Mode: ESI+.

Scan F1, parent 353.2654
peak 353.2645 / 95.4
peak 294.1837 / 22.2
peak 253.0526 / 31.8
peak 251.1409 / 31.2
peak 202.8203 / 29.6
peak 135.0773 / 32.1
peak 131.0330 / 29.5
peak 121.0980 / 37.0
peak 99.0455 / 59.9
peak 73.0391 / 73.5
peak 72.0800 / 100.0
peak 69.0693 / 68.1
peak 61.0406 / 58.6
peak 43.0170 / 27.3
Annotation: Fragments with one fitting formula: 73.0391 C2H5N2O+, 72.0800 C4H10N+, 69.0693 C5H9+, 43.0170 C2H3O+.

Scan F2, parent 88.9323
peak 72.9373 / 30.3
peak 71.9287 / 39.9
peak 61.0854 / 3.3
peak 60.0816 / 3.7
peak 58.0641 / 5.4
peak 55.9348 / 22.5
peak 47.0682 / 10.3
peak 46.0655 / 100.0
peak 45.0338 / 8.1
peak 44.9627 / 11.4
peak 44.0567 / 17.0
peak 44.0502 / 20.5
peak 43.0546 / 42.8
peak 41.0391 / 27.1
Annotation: Likely iron adduct ion: FeHO2+. Confidence 0.97.

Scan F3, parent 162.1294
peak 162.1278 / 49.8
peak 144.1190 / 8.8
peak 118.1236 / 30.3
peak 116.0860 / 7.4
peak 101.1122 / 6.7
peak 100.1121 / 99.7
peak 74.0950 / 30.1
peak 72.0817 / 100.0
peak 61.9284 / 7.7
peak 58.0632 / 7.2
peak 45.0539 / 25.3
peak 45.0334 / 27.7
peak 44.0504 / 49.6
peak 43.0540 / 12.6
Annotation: Fragments with one fitting formula: 100.1121 C6H14N+, 43.0540 C3H7+.

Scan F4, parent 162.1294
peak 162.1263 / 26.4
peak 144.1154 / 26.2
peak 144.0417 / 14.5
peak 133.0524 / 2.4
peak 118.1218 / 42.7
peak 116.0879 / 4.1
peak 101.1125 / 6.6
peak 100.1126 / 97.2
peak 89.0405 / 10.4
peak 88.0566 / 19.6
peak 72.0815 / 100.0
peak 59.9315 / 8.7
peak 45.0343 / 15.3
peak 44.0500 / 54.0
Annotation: Fragments with one fitting formula: 44.0500 C2H6N+.

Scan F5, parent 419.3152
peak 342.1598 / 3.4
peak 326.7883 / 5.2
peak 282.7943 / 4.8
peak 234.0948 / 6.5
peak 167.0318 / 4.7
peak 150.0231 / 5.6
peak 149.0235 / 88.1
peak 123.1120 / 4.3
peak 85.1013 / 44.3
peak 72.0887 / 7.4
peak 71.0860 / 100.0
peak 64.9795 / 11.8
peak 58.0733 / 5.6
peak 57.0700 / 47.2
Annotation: Ranked ion formulas (unconfirmed): C26H43O4+, score 0.77. The first would be C26H42O4 as [M+H]+. If C26H43O4+: main product ions: 149.0235 C8H5O3+, 85.1013 C6H13+, 71.0860 C5H11+, 57.0700 C4H9+. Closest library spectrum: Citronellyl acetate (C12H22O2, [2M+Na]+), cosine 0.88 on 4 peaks; too weak to name it.

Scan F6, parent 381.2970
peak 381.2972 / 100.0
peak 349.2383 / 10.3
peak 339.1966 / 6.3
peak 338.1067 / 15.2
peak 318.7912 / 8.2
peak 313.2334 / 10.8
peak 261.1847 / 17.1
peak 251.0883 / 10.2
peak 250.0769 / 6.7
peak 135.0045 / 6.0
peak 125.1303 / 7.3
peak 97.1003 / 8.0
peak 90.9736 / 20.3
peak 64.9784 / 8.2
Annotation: Neutral losses: C5H8 to 313.2334. Fragments with one fitting formula: 97.1003 C7H13+.

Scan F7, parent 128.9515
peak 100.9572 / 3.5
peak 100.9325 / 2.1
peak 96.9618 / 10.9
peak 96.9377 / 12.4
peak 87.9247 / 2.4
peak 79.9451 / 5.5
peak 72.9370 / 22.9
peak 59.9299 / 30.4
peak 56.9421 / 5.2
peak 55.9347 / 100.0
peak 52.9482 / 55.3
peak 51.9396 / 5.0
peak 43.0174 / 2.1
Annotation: Reads as inorganic or metal-containing ion. Confidence 0.80.

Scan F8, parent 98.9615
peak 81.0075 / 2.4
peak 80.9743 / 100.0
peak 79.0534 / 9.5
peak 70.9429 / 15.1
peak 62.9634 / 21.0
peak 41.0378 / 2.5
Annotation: Reads as inorganic or metal-containing ion. Confidence 0.80.

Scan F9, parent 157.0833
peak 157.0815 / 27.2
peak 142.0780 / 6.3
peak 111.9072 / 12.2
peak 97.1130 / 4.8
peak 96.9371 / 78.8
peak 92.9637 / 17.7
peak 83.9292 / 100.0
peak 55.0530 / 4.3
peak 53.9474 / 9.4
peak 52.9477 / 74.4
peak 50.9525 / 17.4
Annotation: Reads as inorganic or metal-containing ion. Confidence 0.80.

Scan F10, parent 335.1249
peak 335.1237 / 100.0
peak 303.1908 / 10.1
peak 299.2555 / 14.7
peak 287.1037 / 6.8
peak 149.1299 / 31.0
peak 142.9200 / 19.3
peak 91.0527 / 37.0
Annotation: Tentative composition C19H20NaO4+.

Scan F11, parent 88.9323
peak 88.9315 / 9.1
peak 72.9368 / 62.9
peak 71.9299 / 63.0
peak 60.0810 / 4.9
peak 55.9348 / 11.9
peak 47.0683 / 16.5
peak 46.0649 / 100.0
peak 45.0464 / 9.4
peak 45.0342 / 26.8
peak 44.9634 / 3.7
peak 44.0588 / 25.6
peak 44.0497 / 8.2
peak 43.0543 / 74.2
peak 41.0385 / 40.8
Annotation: Likely iron adduct ion: FeHO2+. Confidence 0.97.

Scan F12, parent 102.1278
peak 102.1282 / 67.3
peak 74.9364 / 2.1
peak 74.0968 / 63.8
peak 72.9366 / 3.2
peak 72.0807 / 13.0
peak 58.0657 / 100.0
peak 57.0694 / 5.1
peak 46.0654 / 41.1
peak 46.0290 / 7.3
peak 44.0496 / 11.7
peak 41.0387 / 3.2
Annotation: Likely Triethylamine, CCN(CC)CC (C6H15N, [M+H]+). Confidence 0.80.
Annotated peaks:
44.0496: C2H6N+ (loss of C4H10)
46.0654: C2H8N+ (loss of C4H8)
57.0694: C4H9+ (loss of C2H7N)
58.0657: C3H8N+ (loss of C3H8)
72.0807: C4H10N+ (loss of C2H6)
74.0968: C4H12N+ (loss of C2H4)
102.1282: C6H16N+ (precursor)
Chance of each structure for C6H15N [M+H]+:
Triethylamine, CCN(CC)CC (0.80)
something else (0.20)

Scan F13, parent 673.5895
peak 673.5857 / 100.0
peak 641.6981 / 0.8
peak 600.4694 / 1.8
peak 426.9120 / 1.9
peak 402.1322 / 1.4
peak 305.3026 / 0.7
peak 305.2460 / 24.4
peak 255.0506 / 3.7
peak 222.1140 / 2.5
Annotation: Tentative composition C47H77O2+. Class: Steroids and steroid derivatives. Confidence 0.74.
Annotated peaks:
305.2460: C20H33O2+
673.5857: C47H77O2+ (precursor)

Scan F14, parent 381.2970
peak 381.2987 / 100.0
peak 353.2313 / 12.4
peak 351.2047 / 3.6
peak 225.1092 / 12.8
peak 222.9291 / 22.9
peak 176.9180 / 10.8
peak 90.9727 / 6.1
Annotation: Tentative composition C21H42NaO4+.

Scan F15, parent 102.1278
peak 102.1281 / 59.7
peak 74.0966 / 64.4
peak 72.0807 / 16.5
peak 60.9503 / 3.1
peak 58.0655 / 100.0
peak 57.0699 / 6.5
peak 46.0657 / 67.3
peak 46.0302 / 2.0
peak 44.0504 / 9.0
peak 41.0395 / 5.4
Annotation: Likely Triethylamine, CCN(CC)CC (C6H15N, [M+H]+). Confidence 0.80.
Annotated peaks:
41.0395: C3H5+ (loss of C3H11N)
44.0504: C2H6N+ (loss of C4H10)
46.0657: C2H8N+ (loss of C4H8)
57.0699: C4H9+ (loss of C2H7N)
58.0655: C3H8N+ (loss of C3H8)
72.0807: C4H10N+ (loss of C2H6)
74.0966: C4H12N+ (loss of C2H4)
102.1281: C6H16N+ (precursor)
Chance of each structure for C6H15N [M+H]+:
Triethylamine, CCN(CC)CC (0.80)
something else (0.20)

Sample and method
Sample origin: Homo sapiens
MS platform: 6545 Q-TOF LC/MS
Data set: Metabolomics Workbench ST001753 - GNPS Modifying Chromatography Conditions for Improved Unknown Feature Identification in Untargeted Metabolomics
Keywords: GNPS
Repository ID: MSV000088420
